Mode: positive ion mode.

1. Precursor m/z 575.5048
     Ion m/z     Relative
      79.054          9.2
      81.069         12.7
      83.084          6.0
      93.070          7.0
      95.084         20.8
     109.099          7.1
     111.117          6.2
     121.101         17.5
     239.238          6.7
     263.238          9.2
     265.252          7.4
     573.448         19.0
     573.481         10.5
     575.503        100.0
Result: Small ions: 121.101 C9H13+, 111.117 C8H15+, 93.070 C7H9+, 79.054 C6H7+. No formula scored well. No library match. RT 9.3 min.

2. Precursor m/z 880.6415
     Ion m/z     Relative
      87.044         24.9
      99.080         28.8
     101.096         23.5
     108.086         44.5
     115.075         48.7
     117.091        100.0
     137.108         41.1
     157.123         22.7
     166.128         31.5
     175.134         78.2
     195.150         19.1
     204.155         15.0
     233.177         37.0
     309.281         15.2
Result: Small ions: 157.123 C9H17O2+, 137.108 C8H13N2+, 117.091 C6H13O2+, 115.075 C6H11O2+, 87.044 C4H7O2+. No formula scored well. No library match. RT 9.3 min.

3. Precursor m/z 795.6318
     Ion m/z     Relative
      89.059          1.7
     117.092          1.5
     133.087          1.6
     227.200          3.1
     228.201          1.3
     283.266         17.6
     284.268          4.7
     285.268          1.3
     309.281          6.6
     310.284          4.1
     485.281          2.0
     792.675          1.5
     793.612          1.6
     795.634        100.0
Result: Small ions: 133.087 C6H13O3+, 117.092 C6H13O2+. No formula scored well. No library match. RT 9.3 min.

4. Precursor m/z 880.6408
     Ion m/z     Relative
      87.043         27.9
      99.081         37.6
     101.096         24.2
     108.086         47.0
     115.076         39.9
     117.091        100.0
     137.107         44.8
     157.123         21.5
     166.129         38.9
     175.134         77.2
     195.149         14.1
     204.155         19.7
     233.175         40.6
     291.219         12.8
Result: Small ions: 137.107 C8H13N2+, 117.091 C6H13O2+, 115.076 C6H11O2+, 99.081 C6H11O+, 87.043 C4H7O2+. No formula scored well. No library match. RT 9.3 min.

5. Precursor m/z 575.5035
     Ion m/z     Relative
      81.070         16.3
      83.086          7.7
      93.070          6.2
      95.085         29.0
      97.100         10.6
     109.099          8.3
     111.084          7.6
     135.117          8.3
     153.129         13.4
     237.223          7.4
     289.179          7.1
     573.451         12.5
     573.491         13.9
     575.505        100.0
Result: Tentative composition C37H67O4+. This spectrum alone may not be enough to confirm it. RT 9.3 min.

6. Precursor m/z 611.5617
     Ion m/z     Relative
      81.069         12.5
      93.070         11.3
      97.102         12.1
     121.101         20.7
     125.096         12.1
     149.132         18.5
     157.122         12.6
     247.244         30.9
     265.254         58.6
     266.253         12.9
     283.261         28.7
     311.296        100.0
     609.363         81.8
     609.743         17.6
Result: Tentative composition C38H75O5+. Another ion of the same compound would help confirm this. RT 9.4 min.

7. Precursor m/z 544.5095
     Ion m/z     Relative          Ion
      82.065          4.9     C5H8N+
      94.064          2.4
      95.085          5.8     C7H11+
     107.084          2.6
     227.199          4.6
     236.240          3.3
     252.269         12.4   C17H34N+
     262.255          9.7
     264.270        100.0   C18H34N+
     265.273         23.6
     282.284         11.7
     283.285          3.8
     526.503          5.3
     544.516         10.8 C36H66NO2+ (precursor)
Result: Tentative composition C36H66NO2+. A better scan would help confirm this. Confidence 0.78. RT 9.4 min.

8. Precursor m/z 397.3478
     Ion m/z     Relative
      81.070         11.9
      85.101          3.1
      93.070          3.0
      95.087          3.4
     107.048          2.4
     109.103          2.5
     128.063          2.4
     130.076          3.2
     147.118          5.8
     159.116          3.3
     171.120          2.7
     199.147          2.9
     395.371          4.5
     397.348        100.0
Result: Tentative composition C28H45O+. RT 9.4 min.

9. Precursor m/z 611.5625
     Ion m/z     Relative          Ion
      81.070         13.4      C6H9+
      83.085         15.0
      95.085         13.9     C7H11+
      97.102         21.9     C7H13+
     121.101         12.7     C9H13+
     135.117         16.9    C10H15+
     163.148         12.6    C12H19+
     247.242         26.5    C18H31+
     265.254         72.3   C18H33O+
     266.256         13.9
     283.264         52.3  C18H35O2+
     311.297        100.0
     312.300         22.1
     609.364         44.2
Result: Tentative composition C38H75O5+. Another ion of the same compound would help confirm this. Confidence 0.65. RT 9.4 min.

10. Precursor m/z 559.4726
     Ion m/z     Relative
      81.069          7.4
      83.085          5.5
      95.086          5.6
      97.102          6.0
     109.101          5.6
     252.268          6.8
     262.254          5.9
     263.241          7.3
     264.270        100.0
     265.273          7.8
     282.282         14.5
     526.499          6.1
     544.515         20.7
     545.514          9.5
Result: Small ions: 109.101 C8H13+, 97.102 C7H13+, 95.086 C7H11+, 83.085 C6H11+, 81.069 C6H9+. No formula scored well. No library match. RT 9.4 min.

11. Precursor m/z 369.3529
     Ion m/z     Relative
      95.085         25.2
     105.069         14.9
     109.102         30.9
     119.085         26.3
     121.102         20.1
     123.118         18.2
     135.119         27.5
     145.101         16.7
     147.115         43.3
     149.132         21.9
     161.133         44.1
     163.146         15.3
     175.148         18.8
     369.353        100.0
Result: Composition C27H45+; not identified further. RT 9.4 min.

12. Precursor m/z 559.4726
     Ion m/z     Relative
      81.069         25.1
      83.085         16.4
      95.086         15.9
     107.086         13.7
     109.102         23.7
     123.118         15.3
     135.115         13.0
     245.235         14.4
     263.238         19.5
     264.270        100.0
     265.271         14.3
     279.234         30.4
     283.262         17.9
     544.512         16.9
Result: Tentative composition C36H63O4+. Another ion of the same compound would help confirm this. RT 9.4 min.

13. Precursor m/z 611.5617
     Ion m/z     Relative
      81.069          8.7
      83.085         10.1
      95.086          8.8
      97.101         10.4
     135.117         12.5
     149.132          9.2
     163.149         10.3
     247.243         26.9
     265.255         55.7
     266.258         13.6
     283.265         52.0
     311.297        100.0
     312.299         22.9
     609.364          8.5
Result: Composition C38H75O5+; not identified further. Another ion of the same compound would help confirm this. RT 9.4 min.

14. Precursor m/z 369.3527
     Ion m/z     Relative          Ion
      81.069         17.8      C6H9+
      95.085         28.5     C7H11+
      97.101         16.3     C7H13+
     107.088         10.5
     109.102         28.6     C8H13+
     119.086         16.8     C9H11+
     123.118         14.4     C9H15+
     133.101         24.0    C10H13+
     135.117         25.3    C10H15+
     147.117         41.9    C11H15+
     161.134         39.4    C12H17+
     175.149         16.8    C13H19+
     243.214         17.1
     369.354        100.0 C27H45+ (precursor)
Result: Tentatively 5-beta-cholestan-3-beta,6-beta-diol, CC(C)CCCC(C)C1CCC2C3CC(O)C4CC(O)CCC4(C)C3CCC12C or a related isomer (C27H48O2, [M+H-2H2O]+). Class: Steroids and steroid derivatives. Confidence 0.61. RT 9.5 min.
Possible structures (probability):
- Cholestan-3-One, CC(C)CCCC(C)C1CCC2C3CCC4CC(=O)CCC4(C)C3CCC12C as [M+H-H2O]+ 0.14
- 5-beta-cholestan-3-beta,6-beta-diol, CC(C)CCCC(C)C1CCC2C3CC(O)C4CC(O)CCC4(C)C3CCC12C as [M+H-2H2O]+ 0.05
- CC(C)CCCC(C)C1CCC2C3CCC4CC(O)CC(O)C4(C)C3CCC12C as [M+H-2H2O]+ 0.05
- 5alpha-Hydroxycholesterol, CC(C)CCCC(C)C1CCC2C3CCC4(O)CC(O)CCC4(C)C3CCC12C as [M+H-2H2O]+ 0.03
- 5beta-cholestane-3alpha,7alpha-diol, CC(C)CCCC(C)C1CCC2C3C(O)CC4CC(O)CCC4(C)C3CCC12C as [M+H-2H2O]+ 0.03
- none of these 0.70

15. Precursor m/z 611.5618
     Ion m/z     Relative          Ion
      83.086          9.4     C6H11+
      97.101          9.0     C7H13+
     121.101          6.9     C9H13+
     135.118          8.6    C10H15+
     149.132          7.6    C11H17+
     163.148          8.2    C12H19+
     247.243         26.4    C18H31+
     265.254         60.4   C18H33O+
     266.257         12.4
     283.265         50.0
     284.268         11.4
     311.295        100.0  C20H39O2+
     312.299         18.4
     609.362          8.8
Result: Tentative composition C38H75O5+. Confidence 0.58. RT 9.5 min.

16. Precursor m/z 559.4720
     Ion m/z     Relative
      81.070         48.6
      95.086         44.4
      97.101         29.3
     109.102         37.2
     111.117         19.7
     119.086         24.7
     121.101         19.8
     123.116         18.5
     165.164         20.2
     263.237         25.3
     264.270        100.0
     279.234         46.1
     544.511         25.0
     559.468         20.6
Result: Small ions: 165.164 C12H21+, 123.116 C9H15+, 121.101 C9H13+, 119.086 C9H11+, 111.117 C8H15+, 109.102 C8H13+, 95.086 C7H11+, 81.070 C6H9+. No formula scored well. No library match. RT 9.5 min.

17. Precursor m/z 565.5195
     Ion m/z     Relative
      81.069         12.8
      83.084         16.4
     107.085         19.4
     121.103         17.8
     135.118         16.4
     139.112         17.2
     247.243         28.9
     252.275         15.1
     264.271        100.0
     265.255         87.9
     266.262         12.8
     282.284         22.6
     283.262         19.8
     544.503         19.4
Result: Composition C36H69O4+; not identified further. RT 9.5 min.

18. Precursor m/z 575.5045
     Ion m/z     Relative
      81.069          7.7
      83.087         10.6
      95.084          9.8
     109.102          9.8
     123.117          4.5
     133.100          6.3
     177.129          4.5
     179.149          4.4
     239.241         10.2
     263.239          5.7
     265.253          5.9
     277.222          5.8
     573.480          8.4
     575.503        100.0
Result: Tentative composition C37H67O4+. RT 9.5 min.

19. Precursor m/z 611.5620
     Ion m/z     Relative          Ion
      81.070         11.9      C6H9+
      83.085         13.0     C6H11+
      95.085         11.7     C7H11+
      97.101         16.5     C7H13+
     109.101         12.2     C8H13+
     135.117         20.2    C10H15+
     149.133         11.9    C11H17+
     247.244         33.3
     265.253         62.3   C18H33O+
     266.258         16.6
     283.264         63.8  C18H35O2+
     311.296        100.0  C20H39O2+
     312.298         20.3
     609.361         14.5
Result: Tentative composition C38H75O5+. Confidence 0.58. RT 9.5 min.

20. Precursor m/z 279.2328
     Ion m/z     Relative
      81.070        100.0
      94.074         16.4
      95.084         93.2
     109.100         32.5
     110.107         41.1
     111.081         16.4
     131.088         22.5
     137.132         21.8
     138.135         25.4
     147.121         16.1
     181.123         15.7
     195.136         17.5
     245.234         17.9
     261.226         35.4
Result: Small ions: 137.132 C10H17+, 111.081 C7H11O+, 81.070 C6H9+. No formula scored well. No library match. RT 9.5 min.

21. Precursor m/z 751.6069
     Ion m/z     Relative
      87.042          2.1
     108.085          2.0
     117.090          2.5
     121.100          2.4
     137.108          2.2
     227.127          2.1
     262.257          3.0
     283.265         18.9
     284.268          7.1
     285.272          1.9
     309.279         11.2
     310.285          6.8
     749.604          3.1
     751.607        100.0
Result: Small ions: 137.108 C8H13N2+. No formula scored well. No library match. RT 9.5 min.

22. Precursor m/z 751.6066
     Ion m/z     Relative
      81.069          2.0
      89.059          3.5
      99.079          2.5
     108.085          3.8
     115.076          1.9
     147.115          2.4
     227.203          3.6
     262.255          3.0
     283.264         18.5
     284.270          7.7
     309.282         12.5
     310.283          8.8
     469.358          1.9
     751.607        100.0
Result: Small ions: 115.076 C6H11O2+, 89.059 C4H9O2+. No formula scored well. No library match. RT 9.5 min.

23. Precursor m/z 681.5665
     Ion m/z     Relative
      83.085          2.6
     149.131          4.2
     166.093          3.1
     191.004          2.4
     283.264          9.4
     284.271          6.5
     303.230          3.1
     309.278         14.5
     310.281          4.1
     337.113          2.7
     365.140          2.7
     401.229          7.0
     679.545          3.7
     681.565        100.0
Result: Small ions: 83.085 C6H11+. No formula scored well. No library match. RT 9.5 min.

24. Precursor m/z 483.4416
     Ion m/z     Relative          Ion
      81.070         13.0      C6H9+
      83.086         23.5     C6H11+
      85.100         17.5
      95.084         16.3
     109.101         18.1     C8H13+
     121.102         15.3
     135.117         12.9    C10H15+
     183.174         22.5   C12H23O+
     201.186         42.5  C12H25O2+
     219.197         28.3
     247.244         24.5
     265.254        100.0   C18H33O+
     266.258         16.3
     447.423         17.5 C30H55O2+ loss of 2 H2O
Result: Tentatively 12-dodecanoyloxyoctadecanoic acid, CCCCCCCCCCCC(=O)OC(CCCCCC)CCCCCCCCCCC(=O)O or a related isomer (C30H58O4, [M+H]+). Class: Fatty Acyls. Confidence 0.52. RT 9.5 min.
Possible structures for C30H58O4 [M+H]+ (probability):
- FAHFA 30:0, CCCCCCCCCCCC(=O)OC(CCCCCCCCC)CCCCCCCC(=O)O 0.10
- 12-dodecanoyloxyoctadecanoic acid, CCCCCCCCCCCC(=O)OC(CCCCCC)CCCCCCCCCCC(=O)O 0.10
- 10-dodecanoyloxyoctadecanoic acid, CCCCCCCCCCCC(=O)OC(CCCCCCCC)CCCCCCCCC(=O)O 0.04
- none of these 0.76

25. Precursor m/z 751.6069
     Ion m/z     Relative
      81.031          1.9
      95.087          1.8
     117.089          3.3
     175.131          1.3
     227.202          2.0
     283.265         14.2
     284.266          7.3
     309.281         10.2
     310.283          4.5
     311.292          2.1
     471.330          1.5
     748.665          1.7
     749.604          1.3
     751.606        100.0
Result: No formula scored well. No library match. RT 9.5 min.

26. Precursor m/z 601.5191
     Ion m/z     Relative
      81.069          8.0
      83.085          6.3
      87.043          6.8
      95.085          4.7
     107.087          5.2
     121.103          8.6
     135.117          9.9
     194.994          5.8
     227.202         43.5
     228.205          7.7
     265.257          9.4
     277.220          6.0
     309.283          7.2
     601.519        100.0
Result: Small ions: 135.117 C10H15+, 95.085 C7H11+. Ranked ion formulas (unconfirmed): C39H69O4+, score 0.13. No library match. RT 9.5 min.

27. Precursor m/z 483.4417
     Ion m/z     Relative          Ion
      81.070         15.3      C6H9+
      83.085         21.6     C6H11+
      95.086         24.3     C7H11+
      97.102         22.0     C7H13+
     121.102         15.4     C9H13+
     135.117         12.6    C10H15+
     149.133         12.1    C11H17+
     183.175         22.2   C12H23O+
     201.186         41.9
     219.197         15.8
     247.243         25.0    C18H31+
     265.254        100.0   C18H33O+
     266.261         12.8
     447.419         12.1 C30H55O2+ loss of 2 H2O
Result: Tentatively 12-dodecanoyloxyoctadecanoic acid, CCCCCCCCCCCC(=O)OC(CCCCCC)CCCCCCCCCCC(=O)O or a related isomer (C30H58O4, [M+H]+). Class: Fatty Acyls. Confidence 0.52. RT 9.5 min.
Possible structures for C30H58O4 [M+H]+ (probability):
- FAHFA 30:0, CCCCCCCCCCCC(=O)OC(CCCCCCCCC)CCCCCCCC(=O)O 0.10
- 12-dodecanoyloxyoctadecanoic acid, CCCCCCCCCCCC(=O)OC(CCCCCC)CCCCCCCCCCC(=O)O 0.10
- 10-dodecanoyloxyoctadecanoic acid, CCCCCCCCCCCC(=O)OC(CCCCCCCC)CCCCCCCCC(=O)O 0.04
- none of these 0.76

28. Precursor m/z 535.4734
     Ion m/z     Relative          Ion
      81.070         29.5      C6H9+
      83.086         50.1     C6H11+
      85.101         25.6     C6H13+
      95.087         42.3     C7H11+
      97.101         63.8     C7H13+
     107.085         24.4     C8H11+
     111.116         44.6
     163.149         25.9    C12H19+
     245.228         40.8    C18H29+
     247.244         28.1    C18H31+
     257.248         41.0  C16H33O2+
     263.239         63.9   C18H31O+
     265.256        100.0
     282.280         27.9
Result: Tentative composition C34H63O4+. Confidence 0.76. RT 9.6 min.

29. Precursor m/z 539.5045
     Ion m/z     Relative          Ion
      81.069         14.8      C6H9+
      83.085         23.4     C6H11+
      95.086         29.1     C7H11+
      97.100         29.6     C7H13+
     109.101         17.0     C8H13+
     111.116         14.6     C8H15+
     121.102         17.7     C9H13+
     239.238         17.0   C16H31O+
     247.244         26.9    C18H31+
     257.248         33.3  C16H33O2+
     265.255        100.0
     266.257         16.0
     282.278         15.0
     283.266         15.6
Result: Composition C34H67O4+; not identified further. Class: Fatty Acyls. Confidence 1.00. RT 9.7 min.

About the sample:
Sample origin: Homo sapiens
Mass spectrometer: maXis
Sample: treatment: antibiotic use: <1 week; clinical group: rotavirus vaccine non-responder; extract: 90% ethanol; cesarean delivery: No; material: stool
Project: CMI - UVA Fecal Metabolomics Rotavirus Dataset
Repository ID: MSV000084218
